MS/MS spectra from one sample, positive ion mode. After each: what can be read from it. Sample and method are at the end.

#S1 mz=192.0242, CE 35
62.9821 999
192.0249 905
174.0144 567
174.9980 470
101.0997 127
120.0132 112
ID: Mass differences fit NH3 to 174.9980, H2O to 174.0144, C5H7NO3 to 62.9821. Retention time: 0.7 min.

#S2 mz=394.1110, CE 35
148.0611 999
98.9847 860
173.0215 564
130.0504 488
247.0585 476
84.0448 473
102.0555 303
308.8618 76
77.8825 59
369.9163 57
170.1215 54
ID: By mass alone: 148.0611 C5H10NO4+, 130.0504 C5H8NO3+, 102.0555 C4H8NO2+, 84.0448 C4H6NO+. Often a marker: 84.0448 (glutamate or glutamine fragment); isomers are possible. Formula candidates: C11H25NO12P+ 0.47; C16H21NNaO9+ 0.45. Retention time: 0.8 min.

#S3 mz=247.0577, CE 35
98.9847 999 H4O4P+
173.0216 206 C3H10O6P+
75.0443 37
57.0338 25
247.0581 15 C6H16O8P+ (precursor)
155.0110 13
153.9213 11
237.2077 11
213.0943 11
243.7426 10
ID: Likely glycero-3-phospho-(1'-glycerol), O=P(O)(OCC(O)CO)OCC(O)CO (C6H15O8P, [M+H]+). Estimated probability 0.72. Retention time: 0.8 min.
Ranked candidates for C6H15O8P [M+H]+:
glycero-3-phospho-(1'-glycerol), O=P(O)(OCC(O)CO)OCC(O)CO (0.72)
O=P(O)(OCC(O)CO)OC(CO)CO (0.04)
not listed (0.24)

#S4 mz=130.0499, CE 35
84.0449 999 C4H6NO+
56.0499 128 C3H6N+
130.0505 112 C5H8NO3+ (precursor)
69.0701 22
55.0545 16
ID: C5H8NO3+; most likely C5H7NO3 as [M+H]+. No structure assigned. Estimated probability 0.77. Retention time: 0.7 min.
Ranked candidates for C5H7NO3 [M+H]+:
Pyroglutamic acid, O=C1CCC(C(=O)O)N1 (0.32)
3-methyl-4-oxoazetidine-2-carboxylic acid, CC1C(=O)NC1C(=O)O (0.07)
4-Oxoproline, O=C1CNC(C(=O)O)C1 (0.06)
not listed (0.55)

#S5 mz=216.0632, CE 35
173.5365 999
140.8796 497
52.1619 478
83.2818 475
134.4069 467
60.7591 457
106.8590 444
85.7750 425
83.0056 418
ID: Ion formula probably C5H15NO6P+. A better scan would help confirm this. Some main peaks are unassigned, so the spectrum may be mixed. Retention time: 0.8 min.

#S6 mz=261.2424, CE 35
59.0495 999 C3H7O+
103.0759 416 C5H11O2+
57.0703 366 C4H9+
71.0860 304 C5H11+
98.9846 184
85.1016 172 C6H13+
157.0476 102
243.0485 90
109.0286 66
127.0394 58
85.0288 44
69.0702 37
80.9481 33
69.0338 30
224.8622 27
164.8590 24
ID: [M+H]+ of C15H32O3; a weak lead is 1-[2-(2-methoxyethoxy)ethoxy]decane, CCCCCCCCCCOCCOCCOC or something close to it. Estimated probability 0.62. Retention time: 0.8 min.
Ranked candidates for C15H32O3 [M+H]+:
1-[2-(2-methoxyethoxy)ethoxy]decane, CCCCCCCCCCOCCOCCOC (0.62)
not listed (0.38)

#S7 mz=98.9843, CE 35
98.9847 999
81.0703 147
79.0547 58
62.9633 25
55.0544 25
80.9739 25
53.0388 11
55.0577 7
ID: Ion formula probably H4O4P+. May be an in-source fragment. Retention time: 0.7 min.

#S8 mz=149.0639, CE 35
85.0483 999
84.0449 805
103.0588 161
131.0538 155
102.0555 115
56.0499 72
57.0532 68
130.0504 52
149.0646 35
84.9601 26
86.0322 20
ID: Composition C5H10NO4+; not identified further. The selected precursor is its M+1 isotope peak. Retention time: 0.8 min.

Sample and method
Organism or sample type: Vibrio cholerae
MS platform: Thermo Fusion Orbitrap
Method: rp pos
Material: bacterial cells
Strain: N16961 background
Run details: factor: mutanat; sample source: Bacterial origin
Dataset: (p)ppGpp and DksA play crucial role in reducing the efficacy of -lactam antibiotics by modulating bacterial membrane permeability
